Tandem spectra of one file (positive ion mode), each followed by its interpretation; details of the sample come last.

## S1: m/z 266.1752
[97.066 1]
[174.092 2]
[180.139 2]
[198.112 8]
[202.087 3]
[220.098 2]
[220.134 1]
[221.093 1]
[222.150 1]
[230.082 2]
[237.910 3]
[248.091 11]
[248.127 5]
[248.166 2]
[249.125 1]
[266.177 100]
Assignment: Composition C15H24NO3+; not identified further. Observed at 1.4 min.

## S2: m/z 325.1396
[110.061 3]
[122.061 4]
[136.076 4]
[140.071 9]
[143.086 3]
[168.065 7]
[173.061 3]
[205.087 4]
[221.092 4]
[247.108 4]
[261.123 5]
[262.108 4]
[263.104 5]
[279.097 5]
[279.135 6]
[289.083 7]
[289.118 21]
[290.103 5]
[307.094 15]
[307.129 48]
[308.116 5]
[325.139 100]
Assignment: Ion C15H21N2O6+, likely [M+H]+ of C15H20N2O6; structure open. This scan alone may not settle the call. Confidence 0.77. Observed at 1.5 min.
Annotated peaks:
- 325.139 = precursor
- 307.129 = C15H19N2O5+ (loss of H2O)
- 290.103 = C15H16NO5+ (loss of H2O + NH3)
- 279.135 = C14H19N2O4+ (loss of CH2O2)
- 263.104 = C13H15N2O4+ (loss of C2H6O2)
- 262.108 = C14H16NO4+ (loss of CH5NO2)
- 247.108 = C13H15N2O3+ (loss of C2H6O3)
- 221.092 = C11H13N2O3+ (loss of C4H8O3)
- 205.087 = C12H13O3+ (loss of C3H8N2O3)
- 173.061 = C11H9O2+ (loss of C4H12N2O4)
- 168.065 = C8H10NO3+ (loss of C7H11NO3)
- 143.086 = C11H11+ (loss of C4H10N2O6)
- 140.071 = C7H10NO2+ (loss of C8H11NO4)
- 136.076 = C8H10NO+ (loss of C7H11NO5)
- 122.061 = C7H8NO+
- 110.061 = C6H8NO+

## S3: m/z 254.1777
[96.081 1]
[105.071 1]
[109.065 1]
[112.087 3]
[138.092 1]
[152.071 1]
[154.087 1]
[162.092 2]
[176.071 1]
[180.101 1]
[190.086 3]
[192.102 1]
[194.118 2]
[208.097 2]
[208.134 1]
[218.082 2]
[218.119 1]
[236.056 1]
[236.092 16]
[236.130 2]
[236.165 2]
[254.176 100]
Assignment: Fragments with one fitting formula: 105.071 C8H9+. Observed at 1.0 min.

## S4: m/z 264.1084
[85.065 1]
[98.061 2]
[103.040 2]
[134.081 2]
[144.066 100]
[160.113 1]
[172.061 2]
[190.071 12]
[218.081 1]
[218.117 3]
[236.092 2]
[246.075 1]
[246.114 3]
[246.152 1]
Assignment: Ion C10H18NO7+, likely [M+H]+ of C10H17NO7; structure open. Confidence 0.78. Observed at 1.1 min.
Chance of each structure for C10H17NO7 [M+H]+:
- CC(O)C(NC(CCCC(=O)O)C(=O)O)C(=O)O: 0.10
- 2-acetamido-5-(2,3-dihydroxypropoxy)-5-oxopentanoic acid, CC(=O)NC(CCC(=O)OCC(O)CO)C(=O)O: 0.08
- something else: 0.82
Annotated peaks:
- 190.071 = C7H12NO5+ (loss of C3H6O2)
- 144.066 = C6H10NO3+ (loss of C4H8O4)

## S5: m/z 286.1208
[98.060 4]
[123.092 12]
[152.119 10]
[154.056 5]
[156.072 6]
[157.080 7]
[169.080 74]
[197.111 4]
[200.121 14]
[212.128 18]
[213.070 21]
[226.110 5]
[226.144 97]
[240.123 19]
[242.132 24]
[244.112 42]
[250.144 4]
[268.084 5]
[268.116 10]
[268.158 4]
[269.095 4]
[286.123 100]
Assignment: Ion C12H20N3O3S+, likely [M+H]+ of C12H19N3O3S; structure open. Confidence 0.77. Observed at 1.0 min.
Chance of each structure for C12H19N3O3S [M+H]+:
- CSc1c(CC(C(=O)[O-])N(C)C(C)=O)[n+](C)cn1C (in silico): 0.20
- something else: 0.80
Annotated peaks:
- 286.123 = precursor
- 244.112 = C10H18N3O2S+ (loss of C2H2O)
- 242.132 = C11H20N3OS+ (loss of CO2)
- 226.144 = C12H20NO3+ (loss of N2S)
- 213.070 = C9H13N2O2S+ (loss of C3H7NO)
- 212.128 = C11H18NO3+ (loss of CH2N2S)
- 200.121 = C9H18N3S+ (loss of C3H2O3)
- 197.111 = C10H17N2S+ (loss of C2H3NO3)
- 169.080 = C8H13N2S+ (loss of C4H7NO3)
- 157.080 = C7H13N2S+ (loss of C5H7NO3)
- 152.119 = C8H14N3+ (loss of C4H6O3S)
- 123.092 = C7H11N2+ (loss of C5H9NO3S)
- 98.060 = C5H8NO+ (loss of C7H12N2O2S)

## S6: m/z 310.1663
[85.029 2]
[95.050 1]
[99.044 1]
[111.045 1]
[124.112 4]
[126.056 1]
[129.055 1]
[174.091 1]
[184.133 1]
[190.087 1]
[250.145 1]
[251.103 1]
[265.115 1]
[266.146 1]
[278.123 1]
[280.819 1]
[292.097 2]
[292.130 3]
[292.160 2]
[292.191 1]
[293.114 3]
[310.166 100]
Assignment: Fragments with one fitting formula: 126.056 C6H8NO2+, 124.112 C8H14N+, 111.045 C6H7O2+, 99.044 C5H7O2+, 95.050 C6H7O+, 85.029 C4H5O2+. Observed at 0.7 min.

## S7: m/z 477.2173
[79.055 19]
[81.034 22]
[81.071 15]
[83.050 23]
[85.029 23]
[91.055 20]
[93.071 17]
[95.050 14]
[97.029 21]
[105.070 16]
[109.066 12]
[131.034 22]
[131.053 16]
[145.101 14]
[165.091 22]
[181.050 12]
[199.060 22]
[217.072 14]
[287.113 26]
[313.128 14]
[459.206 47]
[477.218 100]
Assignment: Fragments with one fitting formula: 109.066 C7H9O+, 105.070 C8H9+, 97.029 C5H5O2+, 95.050 C6H7O+, 93.071 C7H9+, 91.055 C7H7+, 85.029 C4H5O2+, 83.050 C5H7O+, 81.071 C6H9+, 81.034 C5H5O+, 79.055 C6H7+. Observed at 0.8 min.

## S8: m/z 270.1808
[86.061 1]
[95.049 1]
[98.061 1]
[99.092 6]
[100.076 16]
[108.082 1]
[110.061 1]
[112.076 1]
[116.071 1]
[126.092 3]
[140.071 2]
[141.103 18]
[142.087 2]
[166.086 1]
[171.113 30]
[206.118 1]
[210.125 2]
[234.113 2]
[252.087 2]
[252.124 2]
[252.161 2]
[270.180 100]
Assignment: Tentative formulas, best first: C13H24N3O3+ (score 0.22, explains 82%). Fragments with one fitting formula: 142.087 C7H12NO2+, 126.092 C7H12NO+, 100.076 C5H10NO+, 99.092 C5H11N2+. Observed at 1.0 min.

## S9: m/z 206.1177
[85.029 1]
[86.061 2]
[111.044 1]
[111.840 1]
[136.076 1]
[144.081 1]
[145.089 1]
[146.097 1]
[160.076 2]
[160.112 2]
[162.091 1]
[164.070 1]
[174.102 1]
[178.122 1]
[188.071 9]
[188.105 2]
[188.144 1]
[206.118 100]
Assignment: Composition C12H16NO2+; not identified further. Observed at 1.0 min.

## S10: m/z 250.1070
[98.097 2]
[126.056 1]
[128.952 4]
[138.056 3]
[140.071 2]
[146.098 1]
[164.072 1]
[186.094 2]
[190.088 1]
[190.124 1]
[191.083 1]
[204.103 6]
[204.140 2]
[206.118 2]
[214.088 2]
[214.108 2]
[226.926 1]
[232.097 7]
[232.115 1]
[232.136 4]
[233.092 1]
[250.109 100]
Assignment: Ion formula probably C13H16NO4+. Confidence 0.73. Observed at 0.7 min.
Annotated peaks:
- 250.109 = precursor
- 232.097 = C13H14NO3+ (loss of H2O)
- 214.088 = C13H12NO2+ (loss of 2 H2O)
- 206.118 = C12H16NO2+ (loss of CO2)
- 204.103 = C12H14NO2+ (loss of CH2O2)
- 190.088 = C11H12NO2+ (loss of C2H4O2)
- 164.072 = C9H10NO2+ (loss of C4H6O2)
- 146.098 = C10H12N+ (loss of C3H4O4)
- 140.071 = C7H10NO2+ (loss of C6H6O2)
- 138.056 = C7H8NO2+ (loss of C6H8O2)
- 126.056 = C6H8NO2+ (loss of C7H8O2)
- 98.097 = C6H12N+ (loss of C7H4O4)

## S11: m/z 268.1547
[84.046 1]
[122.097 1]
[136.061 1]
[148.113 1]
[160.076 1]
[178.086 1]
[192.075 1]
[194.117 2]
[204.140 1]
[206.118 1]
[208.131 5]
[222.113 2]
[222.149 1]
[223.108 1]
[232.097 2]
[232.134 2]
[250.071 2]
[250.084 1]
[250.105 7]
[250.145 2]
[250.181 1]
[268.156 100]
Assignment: Ion formula probably C14H22NO4+. Observed at 0.9 min.

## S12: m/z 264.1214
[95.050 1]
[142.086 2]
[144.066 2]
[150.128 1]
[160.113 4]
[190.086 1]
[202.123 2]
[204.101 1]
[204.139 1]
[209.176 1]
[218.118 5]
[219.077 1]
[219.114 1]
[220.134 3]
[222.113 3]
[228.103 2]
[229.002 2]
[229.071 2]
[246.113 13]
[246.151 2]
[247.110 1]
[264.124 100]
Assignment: Ion formula probably C14H18NO4+. Confidence 0.80. Observed at 1.2 min.
Annotated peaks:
- 264.124 = precursor
- 246.113 = C14H16NO3+ (loss of H2O)
- 228.103 = C14H14NO2+ (loss of 2 H2O)
- 222.113 = C12H16NO3+ (loss of C2H2O)
- 220.134 = C13H18NO2+ (loss of CO2)
- 218.118 = C13H16NO2+ (loss of CH2O2)
- 202.123 = C13H16NO+ (loss of CH2O3)
- 190.086 = C11H12NO2+ (loss of C3H6O2)
- 160.113 = C11H14N+ (loss of C3H4O4)
- 150.128 = C10H16N+ (loss of C4H2O4)
- 144.066 = C6H10NO3+ (loss of C8H8O)
- 142.086 = C7H12NO2+ (loss of C7H6O2)
- 95.050 = C6H7O+ (loss of C8H11NO3)

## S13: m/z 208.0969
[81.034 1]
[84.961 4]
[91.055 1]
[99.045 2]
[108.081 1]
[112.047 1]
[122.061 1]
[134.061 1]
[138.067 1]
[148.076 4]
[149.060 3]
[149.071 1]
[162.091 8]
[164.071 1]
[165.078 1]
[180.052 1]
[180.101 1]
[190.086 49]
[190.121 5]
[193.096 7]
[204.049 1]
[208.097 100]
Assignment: Ion C11H14NO3+, likely [M+H]+ of C11H13NO3; structure open. Confidence 0.76. Observed at 1.0 min.
Annotated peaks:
- 208.097 = precursor
- 190.086 = C11H12NO2+ (loss of H2O)
- 162.091 = C10H12NO+ (loss of CH2O2)
- 149.060 = C9H9O2+ (loss of C2H5NO)
- 148.076 = C9H10NO+ (loss of C2H4O2)

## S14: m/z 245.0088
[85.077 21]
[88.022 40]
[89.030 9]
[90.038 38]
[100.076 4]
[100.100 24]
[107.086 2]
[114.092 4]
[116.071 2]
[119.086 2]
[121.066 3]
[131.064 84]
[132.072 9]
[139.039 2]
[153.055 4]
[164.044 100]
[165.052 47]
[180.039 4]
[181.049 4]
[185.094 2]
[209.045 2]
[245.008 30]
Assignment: Losses from the precursor: SO3 to 165.052. Observed at 1.3 min.

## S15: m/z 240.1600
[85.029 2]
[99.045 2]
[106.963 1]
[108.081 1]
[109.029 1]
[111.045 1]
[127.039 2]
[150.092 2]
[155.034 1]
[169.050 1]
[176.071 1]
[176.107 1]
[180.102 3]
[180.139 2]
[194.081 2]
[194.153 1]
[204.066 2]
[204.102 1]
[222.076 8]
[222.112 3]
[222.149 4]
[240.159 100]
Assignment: Ion formula probably C13H22NO3+. Confidence 0.79. Observed at 0.7 min.
Chance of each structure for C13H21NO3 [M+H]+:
- isoetharine, CCC(NC(C)C)C(O)c1ccc(O)c(O)c1: 0.43
- something else: 0.57
Annotated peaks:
- 240.159 = precursor
- 222.149 = C13H20NO2+ (loss of H2O)
- 180.139 = C11H18NO+ (loss of C2H4O2)
- 180.102 = C10H14NO2+ (loss of C3H8O)
- 176.107 = C11H14NO+ (loss of C2H8O2)
- 150.092 = C9H12NO+ (loss of C4H10O2)
- 127.039 = C6H7O3+ (loss of C7H15N)
- 111.045 = C6H7O2+ (loss of C7H15NO)
- 109.029 = C6H5O2+ (loss of C7H17NO)
- 108.081 = C7H10N+ (loss of C6H12O3)
- 99.045 = C5H7O2+ (loss of C8H15NO)
- 85.029 = C4H5O2+ (loss of C9H17NO)

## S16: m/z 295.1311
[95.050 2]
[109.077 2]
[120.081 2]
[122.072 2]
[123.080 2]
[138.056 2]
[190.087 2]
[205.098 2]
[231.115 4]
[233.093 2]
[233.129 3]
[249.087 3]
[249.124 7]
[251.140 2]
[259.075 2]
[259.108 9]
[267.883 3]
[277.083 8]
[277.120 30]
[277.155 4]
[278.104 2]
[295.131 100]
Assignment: Fragments with one fitting formula: 138.056 C7H8NO2+, 122.072 C6H8N3+, 120.081 C8H10N+, 109.077 C6H9N2+, 95.050 C6H7O+. Observed at 1.0 min.

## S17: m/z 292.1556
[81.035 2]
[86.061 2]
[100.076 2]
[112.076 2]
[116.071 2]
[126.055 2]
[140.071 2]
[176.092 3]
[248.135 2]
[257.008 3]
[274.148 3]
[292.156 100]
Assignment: Ion formula probably C16H22NO4+. This scan alone may not settle the call. Confidence 0.74. Observed at 0.7 min.
Annotated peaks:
- 292.156 = precursor
- 176.092 = C7H14NO4+ (loss of C9H8)
- 140.071 = C7H10NO2+ (loss of C9H12O2)
- 126.055 = C6H8NO2+ (loss of C10H14O2)
- 116.071 = C5H10NO2+ (loss of C11H12O2)
- 112.076 = C6H10NO+ (loss of C10H12O3)
- 100.076 = C5H10NO+ (loss of C11H12O3)
- 86.061 = C4H8NO+
- 81.035 = C5H5O+

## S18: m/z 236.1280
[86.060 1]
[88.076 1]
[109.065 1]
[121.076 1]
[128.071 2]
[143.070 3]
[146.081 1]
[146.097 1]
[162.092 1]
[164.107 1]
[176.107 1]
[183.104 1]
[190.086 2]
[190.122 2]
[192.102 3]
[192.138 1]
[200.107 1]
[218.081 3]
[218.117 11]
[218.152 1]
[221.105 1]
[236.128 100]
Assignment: Ion C13H18NO3+, likely [M+H]+ of C13H17NO3; structure open. Confidence 0.79. Observed at 1.0 min.
Annotated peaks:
- 236.128 = precursor
- 221.105 = C12H15NO3+•
- 200.107 = C13H14NO+ (loss of 2 H2O)
- 192.138 = C12H18NO+ (loss of CO2)
- 192.102 = C11H14NO2+ (loss of C2H4O)
- 190.086 = C11H12NO2+ (loss of C2H6O)
- 176.107 = C11H14NO+ (loss of C2H4O2)
- 164.107 = C10H14NO+ (loss of C3H4O2)
- 162.092 = C10H12NO+ (loss of C3H6O2)
- 146.097 = C10H12N+ (loss of C3H6O3)
- 143.070 = C7H11O3+ (loss of C6H7N)
- 128.071 = C6H10NO2+ (loss of C7H8O)
- 109.065 = C7H9O+ (loss of C6H9NO2)
- 88.076 = C4H10NO+ (loss of C9H8O2)
- 86.060 = C4H8NO+ (loss of C9H10O2)

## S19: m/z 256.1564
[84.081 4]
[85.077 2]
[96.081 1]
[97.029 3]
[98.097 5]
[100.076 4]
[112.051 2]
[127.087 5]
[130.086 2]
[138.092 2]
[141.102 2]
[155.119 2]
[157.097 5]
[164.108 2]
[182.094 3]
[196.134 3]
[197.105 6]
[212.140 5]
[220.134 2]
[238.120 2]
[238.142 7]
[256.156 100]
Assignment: Ion formula probably C13H22NO4+. Confidence 0.60. Observed at 0.6 min.
Annotated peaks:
- 256.156 = precursor
- 238.120 = C13H18O4+•
- 220.134 = C13H18NO2+ (loss of 2 H2O)
- 197.105 = C10H15NO3+•
- 196.134 = C11H18NO2+ (loss of C2H4O2)
- 182.094 = C10H14O3+•
- 164.108 = C10H14NO+ (loss of C3H8O3)
- 138.092 = C8H12NO+ (loss of C5H10O3)
- 130.086 = C6H12NO2+ (loss of C7H10O2)
- 100.076 = C5H10NO+ (loss of C8H12O3)
- 98.097 = C6H12N+ (loss of C7H10O4)
- 97.029 = C5H5O2+ (loss of C8H17NO2)
- 96.081 = C6H10N+ (loss of C7H12O4)
- 84.081 = C5H10N+ (loss of C8H12O4)

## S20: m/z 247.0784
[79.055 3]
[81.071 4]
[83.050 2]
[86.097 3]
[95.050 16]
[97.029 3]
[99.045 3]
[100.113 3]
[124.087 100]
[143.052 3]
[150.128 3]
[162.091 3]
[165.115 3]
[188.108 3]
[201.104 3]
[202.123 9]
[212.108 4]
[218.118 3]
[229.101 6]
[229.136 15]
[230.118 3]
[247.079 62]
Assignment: Fragments with one fitting formula: 95.050 C6H7O+. Observed at 0.6 min.

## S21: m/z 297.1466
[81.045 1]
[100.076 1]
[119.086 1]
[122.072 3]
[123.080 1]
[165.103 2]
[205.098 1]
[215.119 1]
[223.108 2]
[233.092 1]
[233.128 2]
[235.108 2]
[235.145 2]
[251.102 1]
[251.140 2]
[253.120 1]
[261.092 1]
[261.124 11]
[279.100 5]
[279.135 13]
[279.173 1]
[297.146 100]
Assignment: Ion C14H21N2O5+, likely [M+H]+ of C14H20N2O5; structure open. Confidence 0.74. Observed at 0.7 min.
Annotated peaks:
- 297.146 = precursor
- 279.135 = C14H19N2O4+ (loss of H2O)
- 261.124 = C14H17N2O3+ (loss of 2 H2O)
- 253.120 = C12H17N2O4+ (loss of C2H4O)
- 251.140 = C13H19N2O3+ (loss of CH2O2)
- 235.145 = C13H19N2O2+ (loss of CH2O3)
- 235.108 = C12H15N2O3+ (loss of C2H6O2)
- 223.108 = C11H15N2O3+ (loss of C3H6O2)
- 215.119 = C13H15N2O+ (loss of CH6O4)
- 205.098 = C11H13N2O2+ (loss of C3H8O3)
- 165.103 = C9H13N2O+ (loss of C5H8O4)
- 119.086 = C9H11+ (loss of C5H10N2O5)
- 100.076 = C5H10NO+ (loss of C9H11NO4)
- 81.045 = C4H5N2+

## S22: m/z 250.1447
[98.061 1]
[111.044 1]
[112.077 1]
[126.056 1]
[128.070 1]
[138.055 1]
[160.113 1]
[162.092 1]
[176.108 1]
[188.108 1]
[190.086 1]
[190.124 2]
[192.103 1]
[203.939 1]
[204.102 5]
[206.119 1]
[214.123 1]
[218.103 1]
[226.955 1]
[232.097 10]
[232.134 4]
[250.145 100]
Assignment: Composition C14H20NO3+; not identified further. Confidence 1.00. Observed at 1.0 min.
Annotated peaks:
- 250.145 = precursor
- 232.134 = C14H18NO2+ (loss of H2O)
- 214.123 = C14H16NO+ (loss of 2 H2O)
- 206.119 = C12H16NO2+ (loss of C2H4O)
- 204.102 = C12H14NO2+ (loss of C2H6O)
- 192.103 = C11H14NO2+ (loss of C3H6O)
- 190.124 = C12H16NO+ (loss of C2H4O2)
- 190.086 = C11H12NO2+ (loss of C3H8O)
- 188.108 = C12H14NO+ (loss of C2H6O2)
- 176.108 = C11H14NO+ (loss of C3H6O2)
- 162.092 = C10H12NO+ (loss of C4H8O2)
- 160.113 = C11H14N+ (loss of C3H6O3)
- 138.055 = C7H8NO2+ (loss of C7H12O)
- 128.070 = C6H10NO2+ (loss of C8H10O)
- 126.056 = C6H8NO2+ (loss of C8H12O)
- 112.077 = C6H10NO+ (loss of C8H10O2)
- 111.044 = C6H7O2+ (loss of C8H13NO)
- 98.061 = C5H8NO+ (loss of C9H12O2)

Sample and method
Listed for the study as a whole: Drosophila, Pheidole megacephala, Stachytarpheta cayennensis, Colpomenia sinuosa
Mass spectrometer: Q Exactive
Sample: latitude and longitude as deposited: 21.64 N, 158.07 W; extract: methanol (100%); material: seawater dissolved organic matter; method: C18 reverse phase, positive mode, Q Exactive
Project: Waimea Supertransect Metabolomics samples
